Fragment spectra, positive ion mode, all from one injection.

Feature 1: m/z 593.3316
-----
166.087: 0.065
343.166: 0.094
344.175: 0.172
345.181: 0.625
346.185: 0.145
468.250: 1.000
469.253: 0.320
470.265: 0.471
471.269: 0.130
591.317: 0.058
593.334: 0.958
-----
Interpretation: [M+H]+ of C33H44N4O6; best candidate, uncertain: Urobilinogen, CCC1=C(C)C(Cc2[nH]c(Cc3[nH]c(CC4NC(=O)C(C)=C4CC)c(C)c3CCC(=O)O)c(CCC(=O)O)c2C)NC1=O. Class: Tetrapyrroles and derivatives. It comes off at 4.5 min.
Structure candidates for C33H44N4O6 [M+H]+, most likely first: Urobilinogen, CCC1=C(C)C(Cc2[nH]c(Cc3[nH]c(CC4NC(=O)C(C)=C4CC)c(C)c3CCC(=O)O)c(CCC(=O)O)c2C)NC1=O 0.59; CCC=C(C)C(Cc1[nH]c(C=C2N=C(CC3NC(=O)C(C)=C3CC)C(C)=C2CCC(=O)O)c(CCC(=O)O)c1C)NC=O 0.04; CCC1=C(C)C(Cc2[nH]c(Cc3[nH]c(CC4NC(=O)C(CC)=C4C)c(C)c3CCC(=O)O)c(CCC(=O)O)c2C)NC1=O 0.04; other 0.33
Peaks: 166.087 C9H12NO2+; 343.166 C19H23N2O4+; 344.175 C19H24N2O4+•; 345.181 C19H25N2O4+; 468.250 C26H34N3O5+ loss of C7H11NO; 470.265 C26H36N3O5+ loss of C7H9NO; 593.334 C33H45N4O6+ precursor

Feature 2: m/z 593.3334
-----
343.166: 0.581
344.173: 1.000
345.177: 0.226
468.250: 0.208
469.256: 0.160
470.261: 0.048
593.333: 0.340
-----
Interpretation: C33H45N4O6+; most likely C33H44N4O6 as [M+H]+. No structure assigned. Class: Tetrapyrroles and derivatives. It comes off at 4.6 min.
Structure candidates for C33H44N4O6 [M+H]+, most likely first: CCC1=C(C)C(Cc2[nH]c(C=C3N=C(CC4NC(=O)C(C)C4CC)C(C)=C3CCC(=O)O)c(CCC(=O)O)c2C)NC1=O (in silico) 0.16; other 0.84
Peaks: 343.166 C19H23N2O4+; 344.173 C19H24N2O4+•; 468.250 C26H34N3O5+ loss of C7H11NO; 593.333 C33H45N4O6+ precursor

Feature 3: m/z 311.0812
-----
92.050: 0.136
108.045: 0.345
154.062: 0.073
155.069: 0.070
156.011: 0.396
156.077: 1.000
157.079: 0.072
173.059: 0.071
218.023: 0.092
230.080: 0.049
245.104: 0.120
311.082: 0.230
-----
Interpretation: [M+H]+ of C12H14N4O4S, probably Sulfadimethoxine, COc1cc(NS(=O)(=O)c2ccc(N)cc2)nc(OC)n1. Class: Benzene and substituted derivatives. It comes off at 4.6 min.
Structure candidates for C12H14N4O4S [M+H]+, most likely first: Sulfadimethoxine, COc1cc(NS(=O)(=O)c2ccc(N)cc2)nc(OC)n1 0.79; sulphamoprine, COc1cc(OC)nc(NS(=O)(=O)c2ccc(N)cc2)n1 0.09; Sulfadoxine, COc1ncnc(NS(=O)(=O)c2ccc(N)cc2)c1OC 0.05; other 0.07
Peaks: 92.050 C6H6N+ (piece *c1ccc(N)cc1); 108.045 C6H6NO+; 154.062 C6H8N3O2+ (piece *Nc1cc(OC)nc(OC)n1); 156.011 C6H6NO2S+ (piece *S(=O)(=O)c1ccc(N)cc1); 156.077 C6H10N3O2+ (piece *Nc1cc(OC)nc(OC)n1); 218.023 C6H8N3O4S+ (piece *S(=O)(=O)Nc1cc(OC)nc(OC)n1); 245.104 C12H13N4O2+ loss of H2O2S; 311.082 C12H15N4O4S+ precursor

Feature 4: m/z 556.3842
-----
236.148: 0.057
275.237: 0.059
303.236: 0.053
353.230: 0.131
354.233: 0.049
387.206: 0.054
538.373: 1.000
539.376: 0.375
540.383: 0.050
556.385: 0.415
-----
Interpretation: Ion formula probably C30H54NO8+. It comes off at 5.2 min.
Peaks: 275.237 C19H31O+; 538.373 C30H52NO7+ loss of H2O; 556.385 C30H54NO8+ precursor

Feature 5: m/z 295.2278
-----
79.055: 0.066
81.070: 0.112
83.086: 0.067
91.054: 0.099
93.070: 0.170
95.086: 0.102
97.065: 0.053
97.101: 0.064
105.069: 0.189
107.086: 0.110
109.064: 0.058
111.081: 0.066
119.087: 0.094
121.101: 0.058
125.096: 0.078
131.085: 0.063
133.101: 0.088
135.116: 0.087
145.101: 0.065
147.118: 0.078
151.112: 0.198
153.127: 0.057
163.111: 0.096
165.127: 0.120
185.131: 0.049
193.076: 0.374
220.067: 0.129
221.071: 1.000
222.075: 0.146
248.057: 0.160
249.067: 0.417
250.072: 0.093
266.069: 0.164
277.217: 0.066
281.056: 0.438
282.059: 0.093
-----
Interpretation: The ion is C18H31O3+. A better scan would help confirm this. Much of the strong signal is not assigned to this ion. It comes off at 5.2 min.

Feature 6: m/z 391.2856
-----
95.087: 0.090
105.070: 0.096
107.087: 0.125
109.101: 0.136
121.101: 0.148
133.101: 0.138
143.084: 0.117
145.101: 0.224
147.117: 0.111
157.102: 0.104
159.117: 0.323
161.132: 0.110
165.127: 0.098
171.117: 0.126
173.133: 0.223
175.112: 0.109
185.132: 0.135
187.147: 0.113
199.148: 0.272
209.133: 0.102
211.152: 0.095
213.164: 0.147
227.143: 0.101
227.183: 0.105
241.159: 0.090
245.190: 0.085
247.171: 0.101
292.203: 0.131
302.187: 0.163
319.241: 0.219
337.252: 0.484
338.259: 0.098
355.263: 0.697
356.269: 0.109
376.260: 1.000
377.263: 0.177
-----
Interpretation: The ion is C24H39O4+. Class: Steroids and steroid derivatives. It comes off at 6.1 min.
Structure candidates, most likely first: Apocholic acid, CC(CCC(=O)O)C1CCC2=C3CCC4CC(O)CCC4(C)C3CC(O)C21C as [M+H]+ 0.28; Muricholic acid, CC(CCC(=O)O)C1CCC2C3C(O)C(O)C4CC(O)CCC4(C)C3CCC12C as [M+H-H2O]+ 0.04; CC(CCC(=O)O)C1CCC2C3CC(=O)C4CC(O)CCC4(C)C3CCC12C as [M+H]+ 0.03; other 0.65
Peaks: 95.087 C7H11+; 105.070 C8H9+; 107.087 C8H11+; 109.101 C8H13+; 121.101 C9H13+; 133.101 C10H13+; 145.101 C11H13+; 147.117 C11H15+; 157.102 C12H13+; 159.117 C12H15+; 161.132 C12H17+; 171.117 C13H15+; 173.133 C13H17+; 175.112 C12H15O+; 199.148 C15H19+ loss of C9H20O4; 209.133 C16H17+ loss of C8H22O4; 213.164 C16H21+ loss of C8H18O4; 245.190 C17H25O+ loss of C7H14O3; 247.171 C16H23O2+ loss of C8H16O2; 302.187 C19H26O3+•; 355.263 C24H35O2+ loss of 2 H2O

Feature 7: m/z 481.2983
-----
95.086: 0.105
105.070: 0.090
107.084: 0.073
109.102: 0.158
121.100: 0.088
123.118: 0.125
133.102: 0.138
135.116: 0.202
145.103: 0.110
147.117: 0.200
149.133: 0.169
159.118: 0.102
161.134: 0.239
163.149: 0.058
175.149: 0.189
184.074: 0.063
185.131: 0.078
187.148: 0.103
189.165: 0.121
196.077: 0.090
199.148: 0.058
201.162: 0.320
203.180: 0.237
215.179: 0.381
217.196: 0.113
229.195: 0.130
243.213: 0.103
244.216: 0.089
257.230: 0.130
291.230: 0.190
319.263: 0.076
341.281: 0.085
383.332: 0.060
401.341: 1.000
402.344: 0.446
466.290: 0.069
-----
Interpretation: C27H45O5S+; most likely C27H48O7S as [M+H-2H2O]+. No structure assigned. Class: Steroids and steroid derivatives. It comes off at 6.3 min.
Peaks: 95.086 C7H11+; 105.070 C8H9+; 109.102 C8H13+; 123.118 C9H15+; 133.102 C10H13+; 147.117 C11H15+; 149.133 C11H17+; 159.118 C12H15+; 163.149 C12H19+; 175.149 C13H19+; 187.148 C14H19+; 189.165 C14H21+; 199.148 C15H19+; 203.180 C15H23+; 215.179 C16H23+; 217.196 C16H25+; 229.195 C17H25+; 257.230 C16H33S+; 319.263 C21H35O2+ loss of C6H10O3S; 383.332 C27H43O+ loss of H2O4S; 401.341 C27H45O2+ loss of SO3

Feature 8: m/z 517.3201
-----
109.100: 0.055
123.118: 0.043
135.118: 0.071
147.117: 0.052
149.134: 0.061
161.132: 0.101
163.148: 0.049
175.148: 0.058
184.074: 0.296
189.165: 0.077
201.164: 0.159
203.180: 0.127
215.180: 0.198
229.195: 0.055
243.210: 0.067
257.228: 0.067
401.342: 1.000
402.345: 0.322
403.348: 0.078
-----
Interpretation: C27H49O7S+; most likely C27H48O7S as [M+H]+. No structure assigned. It comes off at 6.3 min.

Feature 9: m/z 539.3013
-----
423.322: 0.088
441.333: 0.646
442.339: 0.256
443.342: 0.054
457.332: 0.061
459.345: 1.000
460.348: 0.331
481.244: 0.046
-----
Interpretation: C27H48NaO7S+; most likely C27H48O7S as [M+Na]+. No structure assigned. Class: Steroids and steroid derivatives. It comes off at 6.3 min.
Peaks: 441.333 C27H46NaO3+ loss of H2O4S; 459.345 C27H48NaO4+ loss of SO3

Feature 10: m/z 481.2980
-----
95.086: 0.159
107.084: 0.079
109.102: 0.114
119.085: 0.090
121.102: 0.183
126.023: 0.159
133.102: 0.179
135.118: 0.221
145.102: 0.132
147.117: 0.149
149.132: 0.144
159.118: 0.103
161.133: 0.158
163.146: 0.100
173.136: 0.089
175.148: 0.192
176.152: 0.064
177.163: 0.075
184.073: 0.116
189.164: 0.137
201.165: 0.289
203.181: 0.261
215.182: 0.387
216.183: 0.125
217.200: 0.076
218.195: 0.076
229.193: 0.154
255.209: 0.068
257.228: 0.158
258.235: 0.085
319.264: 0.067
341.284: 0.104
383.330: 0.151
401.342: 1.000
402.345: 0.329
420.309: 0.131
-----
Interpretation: C27H45O5S+; most likely C27H48O7S as [M+H-2H2O]+. No structure assigned. Class: Steroids and steroid derivatives. It comes off at 6.3 min.
Peaks: 95.086 C7H11+; 109.102 C8H13+; 119.085 C9H11+; 121.102 C9H13+; 133.102 C10H13+; 135.118 C10H15+; 145.102 C11H13+; 147.117 C11H15+; 149.132 C11H17+; 159.118 C12H15+; 161.133 C12H17+; 173.136 C10H21S+; 175.148 C13H19+; 184.073 C9H12O4+•; 189.164 C14H21+; 217.200 C13H29S+; 257.228 C19H29+; 319.264 C21H35O2+ loss of C6H10O3S; 341.284 C24H37O+ loss of C3H8O4S; 401.342 C27H45O2+ loss of SO3; 420.309 C26H44O2S+•

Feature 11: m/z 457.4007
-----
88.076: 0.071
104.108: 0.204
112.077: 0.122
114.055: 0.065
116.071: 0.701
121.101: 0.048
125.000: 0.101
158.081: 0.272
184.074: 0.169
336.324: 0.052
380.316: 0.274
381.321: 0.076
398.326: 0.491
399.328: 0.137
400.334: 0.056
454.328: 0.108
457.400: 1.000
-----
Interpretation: Candidate ion formulas, none certain: C26H53N2O4+ 0.69. The first would be C26H52N2O4 as [M+H]+. Assuming C26H53N2O4+: peaks explained: 398.326 C23H44NO4+, 380.316 C23H42NO3+, 158.081 C7H12NO3+, 121.101 C9H13+, 116.071 C5H10NO2+, 114.055 C5H8NO2+, 112.077 C6H10NO+, 104.108 C5H14NO+, 88.076 C4H10NO+. Losses from the precursor: C3H9N to 398.326. It comes off at 6.3 min.

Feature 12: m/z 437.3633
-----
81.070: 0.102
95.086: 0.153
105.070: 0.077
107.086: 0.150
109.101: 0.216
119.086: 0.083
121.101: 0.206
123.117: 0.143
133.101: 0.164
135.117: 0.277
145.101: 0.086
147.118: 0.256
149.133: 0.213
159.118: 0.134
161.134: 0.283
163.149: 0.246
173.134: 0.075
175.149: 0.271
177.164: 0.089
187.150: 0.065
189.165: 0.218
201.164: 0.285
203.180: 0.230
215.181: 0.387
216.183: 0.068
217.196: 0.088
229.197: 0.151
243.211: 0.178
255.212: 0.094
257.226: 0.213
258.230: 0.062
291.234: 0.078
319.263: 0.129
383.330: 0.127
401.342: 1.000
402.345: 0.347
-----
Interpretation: Tentatively CC(CCCC(CO)CO)C1CCC2C3C(O)CC4CC(O)CCC4(C)C3CCC12C or a related isomer (C27H48O4, [M+H]+). Class: Steroids and steroid derivatives. It comes off at 6.6 min.
Structure candidates for C27H48O4 [M+H]+, most likely first: CC(CCCC(CO)CO)C1CCC2C3C(O)CC4CC(O)CCC4(C)C3CCC12C 0.26; other 0.74
Peaks: 81.070 C6H9+; 95.086 C7H11+; 105.070 C8H9+; 107.086 C8H11+; 109.101 C8H13+; 119.086 C9H11+; 121.101 C9H13+; 123.117 C9H15+; 133.101 C10H13+; 135.117 C10H15+; 145.101 C11H13+; 147.118 C11H15+; 149.133 C11H17+; 159.118 C12H15+; 161.134 C12H17+; 163.149 C12H19+; 173.134 C13H17+; 175.149 C13H19+; 177.164 C13H21+; 189.165 C14H21+; 201.164 C15H21+; 203.180 C15H23+; 215.181 C16H23+; 217.196 C16H25+; 229.197 C17H25+; 319.263 C21H35O2+ loss of C6H14O2; 401.342 C27H45O2+ loss of 2 H2O

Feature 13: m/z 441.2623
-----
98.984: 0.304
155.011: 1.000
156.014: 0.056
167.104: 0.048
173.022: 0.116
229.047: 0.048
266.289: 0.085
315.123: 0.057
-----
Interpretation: Tentatively the lipid LPG O-14:1 (C20H41O8P, [M+H]+). It comes off at 6.9 min.
Peaks: 98.984 H4O4P+; 155.011 C3H8O5P+; 173.022 C3H10O6P+

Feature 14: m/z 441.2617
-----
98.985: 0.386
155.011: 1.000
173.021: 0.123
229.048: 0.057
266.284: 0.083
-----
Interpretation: Tentatively the lipid LPG O-14:1 (C20H41O8P, [M+H]+). It comes off at 7.0 min.
Peaks: 98.985 H4O4P+; 155.011 C3H8O5P+; 173.021 C3H10O6P+; 229.048 C6H14O7P+

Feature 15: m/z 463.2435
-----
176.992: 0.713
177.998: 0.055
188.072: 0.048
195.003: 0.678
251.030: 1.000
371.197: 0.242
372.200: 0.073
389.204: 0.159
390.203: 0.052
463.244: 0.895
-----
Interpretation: Tentatively the lipid LPG O-14:1 (C20H41O8P, [M+Na]+). It comes off at 7.0 min.
Peaks: 176.992 C3H7NaO5P+; 195.003 C3H9NaO6P+; 251.030 C6H13NaO7P+; 371.197 C17H33NaO5P+ loss of C3H8O3; 463.244 C20H41NaO8P+ precursor

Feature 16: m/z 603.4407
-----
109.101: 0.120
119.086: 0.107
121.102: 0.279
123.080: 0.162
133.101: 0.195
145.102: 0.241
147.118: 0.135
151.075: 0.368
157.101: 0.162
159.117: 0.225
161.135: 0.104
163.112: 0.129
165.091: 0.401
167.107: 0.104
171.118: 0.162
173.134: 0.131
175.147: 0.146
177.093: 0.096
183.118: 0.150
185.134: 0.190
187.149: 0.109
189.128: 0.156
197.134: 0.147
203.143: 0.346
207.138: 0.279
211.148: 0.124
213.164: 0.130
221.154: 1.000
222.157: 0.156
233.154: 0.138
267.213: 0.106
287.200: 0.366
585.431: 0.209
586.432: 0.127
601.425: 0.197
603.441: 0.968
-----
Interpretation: Ion formula probably C40H59O4+. Class: Prenol lipids. It comes off at 7.3 min.
Peaks: 109.101 C8H13+; 119.086 C9H11+; 121.102 C9H13+; 133.101 C10H13+; 145.102 C11H13+; 151.075 C9H11O2+; 157.101 C12H13+; 159.117 C12H15+; 163.112 C11H15O+; 165.091 C10H13O2+; 167.107 C10H15O2+; 171.118 C13H15+; 183.118 C14H15+; 185.134 C14H17+; 187.149 C14H19+; 189.128 C13H17O+; 197.134 C15H17+; 203.143 C14H19O+; 207.138 C13H19O2+; 211.148 C16H19+; 213.164 C16H21+; 221.154 C14H21O2+; 233.154 C15H21O2+; 585.431 C40H57O3+ loss of H2O; 603.441 C40H59O4+ precursor

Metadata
Organism or sample type: Kyphosus
Mass spectrometer: maXis
Study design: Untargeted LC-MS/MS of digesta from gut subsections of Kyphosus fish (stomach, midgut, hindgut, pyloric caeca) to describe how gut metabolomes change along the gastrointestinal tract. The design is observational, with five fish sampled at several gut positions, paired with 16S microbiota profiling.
Preparation in this study: Digesta homogenized in 50% MeOH/H2O (1:20 w/v), extracted at 4 C, dried, reconstituted with sulfadimethoxine internal standard. Kinetex polar C18 column, water/acetonitrile with 0.1% formic acid, Bruker maXis HD qToF, ESI positive, DDA.
Extract: 50% MeOH/H2O
Material: gut digesta
Method: polar C18, ESI positive, DDA, maXis HD
Gut section: hindgut 2
Data set: Fishgut Samples from Kona June 2019
Keywords: fish, gut, GI tract, pyloric caecum, stomach
